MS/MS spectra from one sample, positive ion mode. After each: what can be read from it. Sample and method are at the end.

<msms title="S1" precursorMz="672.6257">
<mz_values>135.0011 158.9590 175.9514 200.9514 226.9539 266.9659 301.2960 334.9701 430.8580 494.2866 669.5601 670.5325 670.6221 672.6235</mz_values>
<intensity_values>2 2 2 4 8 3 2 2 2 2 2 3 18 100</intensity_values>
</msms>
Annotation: Tentative composition C42H83NNaO3+. Another ion of the same compound would help confirm this. Elutes at 12.0 min.

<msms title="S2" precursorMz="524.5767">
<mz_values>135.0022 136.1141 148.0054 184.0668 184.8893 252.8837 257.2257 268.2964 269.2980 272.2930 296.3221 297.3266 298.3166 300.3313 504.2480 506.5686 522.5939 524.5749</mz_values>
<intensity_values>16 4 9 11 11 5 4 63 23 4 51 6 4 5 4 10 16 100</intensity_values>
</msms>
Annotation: Tentative composition C35H74NO+. A better scan would help confirm this. Much of the strong signal is not assigned to this ion. Elutes at 9.0 min.

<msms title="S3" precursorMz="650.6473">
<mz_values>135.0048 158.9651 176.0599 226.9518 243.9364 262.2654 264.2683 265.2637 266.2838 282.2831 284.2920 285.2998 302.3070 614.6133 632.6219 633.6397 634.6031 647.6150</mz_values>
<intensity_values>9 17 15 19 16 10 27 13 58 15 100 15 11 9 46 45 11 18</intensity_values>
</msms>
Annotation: Probably Cer 42:1;O2, C42H83NO3, as [M+H]+. Confidence 0.76. Elutes at 12.0 min.
Fragment ions: m/z 264.2683 C18H34N+ | m/z 266.2838 C18H36N+ | m/z 284.2920 C18H38NO+

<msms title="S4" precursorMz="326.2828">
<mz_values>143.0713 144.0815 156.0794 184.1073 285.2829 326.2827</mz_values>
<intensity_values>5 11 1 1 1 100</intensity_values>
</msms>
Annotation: Tentative composition C23H36N+. A better scan would help confirm this. Confidence 0.83. Elutes at 8.1 min.
Fragment ions: m/z 144.0815 C10H10N+ loss of C13H26 | m/z 156.0794 C11H10N+ loss of C12H26 | m/z 326.2827 C23H36N+ precursor

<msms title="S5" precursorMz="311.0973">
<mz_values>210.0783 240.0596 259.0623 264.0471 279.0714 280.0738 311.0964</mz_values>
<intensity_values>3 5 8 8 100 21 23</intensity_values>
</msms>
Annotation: [M+H]+ of C15H13F3N2O2; best candidate, uncertain: COC(=O)c1cccnc1Nc1cccc(C(F)(F)F)c1C. Confidence 0.54. Elutes at 8.9 min.
Ranked candidates for C15H13F3N2O2 [M+H]+: 54% COC(=O)c1cccnc1Nc1cccc(C(F)(F)F)c1C | 46% none of these
Fragment ions: m/z 240.0596 C15H8F2N+ loss of H6FNO2 | m/z 279.0714 C14H10F3N2O+ loss of CH4O | m/z 311.0964 C15H14F3N2O2+ precursor

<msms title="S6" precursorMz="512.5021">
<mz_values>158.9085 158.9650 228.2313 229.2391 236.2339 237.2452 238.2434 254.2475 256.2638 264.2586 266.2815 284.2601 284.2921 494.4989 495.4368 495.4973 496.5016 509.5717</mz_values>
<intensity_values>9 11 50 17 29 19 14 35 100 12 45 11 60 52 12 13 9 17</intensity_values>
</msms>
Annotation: Probably Cer 32:0;O2, C32H65NO3, as [M+H]+. Confidence 0.73. Elutes at 9.1 min.
Fragment ions: m/z 228.2313 C14H30NO+ | m/z 254.2475 C16H32NO+ | m/z 256.2638 C16H34NO+ | m/z 266.2815 C18H36N+ | m/z 284.2921 C18H38NO+

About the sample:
Source given for the study: animalia
Acquired on: maXis
Preparation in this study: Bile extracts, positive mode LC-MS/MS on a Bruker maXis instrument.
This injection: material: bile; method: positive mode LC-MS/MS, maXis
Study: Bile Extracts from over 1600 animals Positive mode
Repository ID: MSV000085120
